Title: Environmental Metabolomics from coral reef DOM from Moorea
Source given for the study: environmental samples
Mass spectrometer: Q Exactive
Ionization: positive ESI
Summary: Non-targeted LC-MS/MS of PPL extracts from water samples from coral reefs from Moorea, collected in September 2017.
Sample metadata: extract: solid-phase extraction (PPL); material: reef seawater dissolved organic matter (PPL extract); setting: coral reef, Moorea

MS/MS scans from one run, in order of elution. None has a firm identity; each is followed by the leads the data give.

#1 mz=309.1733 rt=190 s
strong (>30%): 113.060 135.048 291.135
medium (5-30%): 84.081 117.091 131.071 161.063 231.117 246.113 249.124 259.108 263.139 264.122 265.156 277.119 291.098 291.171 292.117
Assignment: Low-mass fragments fit 131.071 C6H11O3+, 117.091 C6H13O2+, 84.081 C5H10N+.

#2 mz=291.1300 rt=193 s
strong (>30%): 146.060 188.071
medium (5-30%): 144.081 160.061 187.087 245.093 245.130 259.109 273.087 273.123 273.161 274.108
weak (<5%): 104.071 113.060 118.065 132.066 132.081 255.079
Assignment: Low-mass fragments fit 160.061 C6H10NO4+.

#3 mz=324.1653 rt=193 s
strong (>30%): 87.044 [C4H7O2+] 111.044 [C6H7O2+] 117.055 [C5H9O3+] 138.128 207.113 292.121 306.136 307.131
medium (5-30%): 83.049 [C5H7O+] 120.081 167.071 [C9H11O3+] 246.112 264.121 278.103 279.134 288.124 306.099 306.171
Assignment: Tentative composition C13H26NO8+. A better scan would help confirm this. Estimated probability 0.83.

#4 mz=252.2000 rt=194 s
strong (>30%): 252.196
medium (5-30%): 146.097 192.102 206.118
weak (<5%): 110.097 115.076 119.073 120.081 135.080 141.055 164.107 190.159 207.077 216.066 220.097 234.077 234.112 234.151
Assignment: Not annotated.

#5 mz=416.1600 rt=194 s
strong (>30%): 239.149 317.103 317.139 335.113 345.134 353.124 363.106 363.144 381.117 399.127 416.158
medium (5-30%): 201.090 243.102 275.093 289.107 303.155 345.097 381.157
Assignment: No confident match or formula.

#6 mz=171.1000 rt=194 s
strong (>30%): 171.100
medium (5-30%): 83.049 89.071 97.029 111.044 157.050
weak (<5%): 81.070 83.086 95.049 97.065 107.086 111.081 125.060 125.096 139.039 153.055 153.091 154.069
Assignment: Low-mass fragments fit 153.091 C9H13O2+, 125.096 C8H13O+, 125.060 C7H9O2+, 111.081 C7H11O+, 111.044 C6H7O2+, 107.086 C8H11+, 97.065 C6H9O+, 97.029 C5H5O2+, 95.049 C6H7O+, 83.086 C6H11+, 83.049 C5H7O+, 81.070 C6H9+.

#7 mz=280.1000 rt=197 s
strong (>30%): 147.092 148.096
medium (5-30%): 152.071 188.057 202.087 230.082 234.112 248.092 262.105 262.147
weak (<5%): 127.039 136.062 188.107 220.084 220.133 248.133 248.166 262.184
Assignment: Low-mass fragments fit 152.071 C8H10NO2+.

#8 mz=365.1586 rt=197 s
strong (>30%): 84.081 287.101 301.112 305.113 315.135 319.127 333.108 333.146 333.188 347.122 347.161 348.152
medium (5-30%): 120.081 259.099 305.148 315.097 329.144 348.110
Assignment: Low-mass fragments fit 120.081 C8H10N+, 84.081 C5H10N+.
